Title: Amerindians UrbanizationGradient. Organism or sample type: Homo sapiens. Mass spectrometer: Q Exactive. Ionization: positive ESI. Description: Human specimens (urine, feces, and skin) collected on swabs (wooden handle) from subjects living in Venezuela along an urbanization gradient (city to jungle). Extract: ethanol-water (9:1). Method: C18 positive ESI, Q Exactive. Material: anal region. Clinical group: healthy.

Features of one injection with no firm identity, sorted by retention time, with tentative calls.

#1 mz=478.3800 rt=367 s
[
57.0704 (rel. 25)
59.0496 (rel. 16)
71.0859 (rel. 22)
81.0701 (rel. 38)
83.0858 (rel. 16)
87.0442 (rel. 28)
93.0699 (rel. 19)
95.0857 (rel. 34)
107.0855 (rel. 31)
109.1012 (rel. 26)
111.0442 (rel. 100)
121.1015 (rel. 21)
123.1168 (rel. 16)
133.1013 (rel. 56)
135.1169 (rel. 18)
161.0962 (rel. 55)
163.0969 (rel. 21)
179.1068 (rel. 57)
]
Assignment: Small ions: 135.1169 C10H15+, 123.1168 C9H15+, 109.1012 C8H13+, 107.0855 C8H11+, 95.0857 C7H11+, 93.0699 C7H9+, 87.0442 C4H7O2+, 83.0858 C6H11+, 81.0701 C6H9+, 71.0859 C5H11+, 59.0496 C3H7O+, 57.0704 C4H9+. No formula scored well. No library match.

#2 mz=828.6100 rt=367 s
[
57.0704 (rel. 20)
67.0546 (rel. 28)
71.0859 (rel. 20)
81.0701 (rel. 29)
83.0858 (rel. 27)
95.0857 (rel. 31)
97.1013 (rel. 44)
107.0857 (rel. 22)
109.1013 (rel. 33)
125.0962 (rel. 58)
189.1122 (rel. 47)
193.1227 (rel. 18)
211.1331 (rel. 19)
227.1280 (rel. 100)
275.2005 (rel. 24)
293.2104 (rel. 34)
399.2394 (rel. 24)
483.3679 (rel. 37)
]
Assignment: Small ions: 109.1013 C8H13+, 107.0857 C8H11+, 97.1013 C7H13+, 95.0857 C7H11+, 83.0858 C6H11+, 81.0701 C6H9+, 71.0859 C5H11+, 67.0546 C5H7+, 57.0704 C4H9+. No formula scored well. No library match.

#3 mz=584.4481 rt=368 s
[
81.0701 (rel. 31) "C6H9+"
93.0699 (rel. 20) "C7H9+"
95.0856 (rel. 25) "C7H11+"
99.0441 (rel. 55) "C5H7O2+"
107.0856 (rel. 21) "C8H11+"
109.1012 (rel. 24) "C8H13+"
111.0805 (rel. 54) "C7H11O+"
121.1012 (rel. 27)
137.0963 (rel. 20) "C9H13O+"
149.0963 (rel. 69) "C10H13O+"
151.1119 (rel. 30) "C10H15O+"
165.0910 (rel. 21) "C10H13O2+"
167.1069 (rel. 52) "C10H15O2+"
183.1017 (rel. 52) "C10H15O3+"
195.1016 (rel. 46) "C11H15O3+"
275.1640 (rel. 36) "C17H23O3+"
293.1744 (rel. 100) "C17H25O4+"
293.2103 (rel. 27) "C18H29O3+"
]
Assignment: Ion formula probably C33H62NO7+. Confidence 0.58.

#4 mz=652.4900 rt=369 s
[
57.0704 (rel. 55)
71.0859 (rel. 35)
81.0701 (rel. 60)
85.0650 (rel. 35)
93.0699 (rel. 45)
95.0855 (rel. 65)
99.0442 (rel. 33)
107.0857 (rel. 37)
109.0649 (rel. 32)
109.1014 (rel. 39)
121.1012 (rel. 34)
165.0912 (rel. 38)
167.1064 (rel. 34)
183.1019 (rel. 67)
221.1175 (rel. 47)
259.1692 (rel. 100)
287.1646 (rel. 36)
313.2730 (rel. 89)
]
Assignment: Small ions: 109.1014 C8H13+, 107.0857 C8H11+, 95.0855 C7H11+, 93.0699 C7H9+, 81.0701 C6H9+, 71.0859 C5H11+, 57.0704 C4H9+. Tentative formulas, best first: C34H71NO8P+ 0.19; C36H66N3O7+ 0.08. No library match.

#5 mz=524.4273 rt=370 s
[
81.0700 (rel. 29) "C6H9+"
83.0856 (rel. 16) "C6H11+"
85.0650 (rel. 26) "C5H9O+"
93.0700 (rel. 17) "C7H9+"
95.0856 (rel. 37) "C7H11+"
99.0441 (rel. 100) "C5H7O2+"
101.0598 (rel. 40) "C5H9O2+"
109.1014 (rel. 18) "C8H13+"
113.0598 (rel. 34) "C6H9O2+"
119.0856 (rel. 28) "C9H11+"
129.0547 (rel. 19) "C6H9O3+"
133.1013 (rel. 56)
137.0964 (rel. 17) "C9H13O+"
147.1170 (rel. 20) "C11H15+"
175.1118 (rel. 58) "C12H15O+"
179.1067 (rel. 28) "C11H15O2+"
193.1223 (rel. 78) "C12H17O2+"
211.1328 (rel. 89) "C12H19O3+"
]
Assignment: C31H58NO5+; most likely C31H54O5 as [M+NH4]+. No structure assigned. Confidence 0.81.

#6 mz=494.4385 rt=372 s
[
57.0704 (rel. 16) "C4H9+"
59.0496 (rel. 45) "C3H7O+"
71.0859 (rel. 19) "C5H11+"
81.0701 (rel. 25) "C6H9+"
85.0649 (rel. 13) "C5H9O+"
87.0442 (rel. 17) "C4H7O2+"
89.0599 (rel. 17)
93.0700 (rel. 14) "C7H9+"
95.0856 (rel. 34) "C7H11+"
103.0754 (rel. 100) "C5H11O2+"
109.0648 (rel. 18) "C7H9O+"
119.0855 (rel. 17) "C9H11+"
127.0753 (rel. 16) "C7H11O2+"
133.1014 (rel. 14)
135.1168 (rel. 19) "C10H15+"
147.1015 (rel. 22) "C7H15O3+"
161.1327 (rel. 13) "C12H17+"
195.1380 (rel. 17) "C12H19O2+"
]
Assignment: C27H60NO6+; most likely C27H56O6 as [M+NH4]+. No structure assigned. Confidence 0.76.
Ranked candidates for C27H56O6 [M+NH4]+: CCCCCCCCCCCCCCCCOCCOCCOCCOCCOCCOC 0.35; CCCCCCCCCCCCCCCCOCC(COCCOCCOCCOC)OC (in silico) 0.03; something else 0.62

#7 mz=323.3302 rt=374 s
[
57.0705 (rel. 15) "C4H9+"
59.0497 (rel. 6) "C3H7O+"
67.0547 (rel. 9) "C5H7+"
69.0703 (rel. 11) "C5H9+"
71.0495 (rel. 29) "C4H7O+"
71.0860 (rel. 13) "C5H11+"
81.0701 (rel. 18) "C6H9+"
83.0856 (rel. 9) "C6H11+"
85.1016 (rel. 9) "C6H13+"
87.0442 (rel. 56)
95.0857 (rel. 26) "C7H11+"
97.1013 (rel. 7) "C7H13+"
107.0856 (rel. 2) "C8H11+"
109.1014 (rel. 12) "C8H13+"
111.1170 (rel. 2) "C8H15+"
123.1168 (rel. 3) "C9H15+"
151.1113 (rel. 3)
323.3309 (rel. 100) "C22H43O+ (precursor)"
]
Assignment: Ion formula C22H43O+; adduct and structure open. Confidence 0.99.

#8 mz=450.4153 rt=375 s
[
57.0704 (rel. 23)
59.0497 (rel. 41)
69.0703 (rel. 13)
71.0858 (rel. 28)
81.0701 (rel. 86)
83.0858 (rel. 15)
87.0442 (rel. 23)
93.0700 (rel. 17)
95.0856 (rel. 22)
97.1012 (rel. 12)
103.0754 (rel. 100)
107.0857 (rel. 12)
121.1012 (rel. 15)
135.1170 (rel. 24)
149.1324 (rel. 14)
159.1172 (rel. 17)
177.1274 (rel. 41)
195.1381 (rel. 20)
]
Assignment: Small ions: 159.1172 C12H15+, 149.1324 C11H17+, 135.1170 C10H15+, 107.0857 C8H11+, 97.1012 C7H13+, 95.0856 C7H11+, 93.0700 C7H9+, 87.0442 C4H7O2+, 83.0858 C6H11+, 81.0701 C6H9+, 71.0858 C5H11+, 69.0703 C5H9+, 59.0497 C3H7O+, 57.0704 C4H9+. No formula scored well. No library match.

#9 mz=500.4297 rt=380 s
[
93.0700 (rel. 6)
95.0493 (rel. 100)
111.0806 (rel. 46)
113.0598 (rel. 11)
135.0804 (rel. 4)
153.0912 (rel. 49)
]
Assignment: Tentative formulas, best first: C29H58NO5+ 0.82. If right, neutral C29H54O5, [M+NH4]+. Under C29H58NO5+: main product ions: 153.0912 C9H13O2+, 135.0804 C9H11O+, 113.0598 C6H9O2+, 111.0806 C7H11O+, 95.0493 C6H7O+, 93.0700 C7H9+. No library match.

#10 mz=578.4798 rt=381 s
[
81.0701 (rel. 73) "C6H9+"
87.0442 (rel. 49) "C4H7O2+"
93.0700 (rel. 53) "C7H9+"
95.0856 (rel. 61) "C7H11+"
101.0598 (rel. 61) "C5H9O2+"
105.0699 (rel. 46) "C8H9+"
107.0858 (rel. 50) "C8H11+"
109.1011 (rel. 37) "C8H13+"
119.0856 (rel. 100) "C9H11+"
133.1011 (rel. 32)
135.1168 (rel. 79) "C10H15+"
145.1013 (rel. 28) "C11H13+"
149.0963 (rel. 34) "C10H13O+"
183.1017 (rel. 53) "C10H15O3+"
225.1643 (rel. 51) "C17H21+"
243.1745 (rel. 32) "C17H23O+"
260.2370 (rel. 34) "C18H30N+"
261.1845 (rel. 34) "C17H25O2+"
]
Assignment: Ion formula probably C35H64NO5+. Another ion of the same compound would help confirm this. Confidence 0.69.

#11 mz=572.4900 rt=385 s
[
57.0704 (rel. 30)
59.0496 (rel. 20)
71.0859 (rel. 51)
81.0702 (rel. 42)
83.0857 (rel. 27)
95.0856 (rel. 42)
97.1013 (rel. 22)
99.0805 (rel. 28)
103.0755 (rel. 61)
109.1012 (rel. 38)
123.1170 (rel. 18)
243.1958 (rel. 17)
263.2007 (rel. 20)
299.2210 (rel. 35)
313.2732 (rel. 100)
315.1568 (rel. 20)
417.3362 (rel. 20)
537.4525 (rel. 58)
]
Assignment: Losses from the precursor: H2O + NH3 to 537.4525. Tentative formulas, best first: C33H66NO6+ 0.61. If right, neutral C33H62O6, [M+NH4]+. Under C33H66NO6+: fragment formulas: 537.4525 C33H61O5+, 313.2732 C19H37O3+, 299.2210 C17H31O4+, 263.2007 C17H27O2+, 243.1958 C14H27O3+, 123.1170 C9H15+, 109.1012 C8H13+, 103.0755 C5H11O2+, 99.0805 C6H11O+, 97.1013 C7H13+, 95.0856 C7H11+, 83.0857 C6H11+, 81.0702 C6H9+, 71.0859 C5H11+, 59.0496 C3H7O+, 57.0704 C4H9+. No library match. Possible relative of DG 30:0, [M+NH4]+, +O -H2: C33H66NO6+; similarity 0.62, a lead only.

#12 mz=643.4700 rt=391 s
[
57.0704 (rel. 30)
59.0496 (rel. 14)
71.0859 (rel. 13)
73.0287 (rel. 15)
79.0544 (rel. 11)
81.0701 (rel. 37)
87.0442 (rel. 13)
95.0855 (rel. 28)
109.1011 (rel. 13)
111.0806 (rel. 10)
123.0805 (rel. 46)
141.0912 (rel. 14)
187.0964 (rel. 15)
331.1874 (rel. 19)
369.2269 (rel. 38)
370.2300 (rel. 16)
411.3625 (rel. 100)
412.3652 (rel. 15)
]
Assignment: Small ions: 109.1011 C8H13+, 95.0855 C7H11+, 87.0442 C4H7O2+, 81.0701 C6H9+, 79.0544 C6H7+, 73.0287 C3H5O2+, 71.0859 C5H11+, 59.0496 C3H7O+, 57.0704 C4H9+. Tentative formulas, best first: C38H63N2O6+ 0.11. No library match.

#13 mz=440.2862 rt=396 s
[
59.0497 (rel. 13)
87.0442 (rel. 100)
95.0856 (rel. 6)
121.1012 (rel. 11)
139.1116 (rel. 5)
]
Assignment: Tentative formulas, best first: C20H42NO9+ 0.53. If right, neutral C20H38O9, [M+NH4]+. Under C20H42NO9+: assigned ions: 139.1116 C9H15O+, 95.0856 C7H11+, 87.0442 C4H7O2+, 59.0497 C3H7O+. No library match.

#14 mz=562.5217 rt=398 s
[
60.0449 (rel. 100) "C2H6NO+"
67.0546 (rel. 6) "C5H7+"
69.0702 (rel. 9) "C5H9+"
81.0702 (rel. 12) "C6H9+"
83.0858 (rel. 7) "C6H11+"
93.0698 (rel. 5) "C7H9+"
95.0856 (rel. 12) "C7H11+"
97.1015 (rel. 6) "C7H13+"
99.0441 (rel. 7) "C5H7O2+"
109.1012 (rel. 7) "C8H13+"
121.1012 (rel. 8)
135.1168 (rel. 5) "C10H15+"
262.2529 (rel. 14) "C18H32N+"
263.2366 (rel. 12) "C18H31O+"
280.2632 (rel. 60) "C18H34NO+"
298.2737 (rel. 13) "C18H36NO2+"
324.2882 (rel. 9) "C20H38NO2+"
544.5110 (rel. 6) "C36H66NO2+"
]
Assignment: Tentatively the lipid Cer 36:2;O3 (C36H69NO4, [M+H-H2O]+). Confidence 0.54.

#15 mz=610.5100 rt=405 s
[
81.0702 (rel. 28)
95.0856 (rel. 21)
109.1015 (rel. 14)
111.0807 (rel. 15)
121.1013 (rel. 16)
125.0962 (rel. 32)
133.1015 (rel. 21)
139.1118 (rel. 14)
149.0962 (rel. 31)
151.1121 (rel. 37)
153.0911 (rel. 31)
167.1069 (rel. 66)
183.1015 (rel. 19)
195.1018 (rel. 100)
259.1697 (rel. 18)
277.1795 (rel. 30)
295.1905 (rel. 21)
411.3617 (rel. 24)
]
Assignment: Small ions: 151.1121 C10H15O+, 109.1015 C8H13+, 95.0856 C7H11+, 81.0702 C6H9+. No formula scored well. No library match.
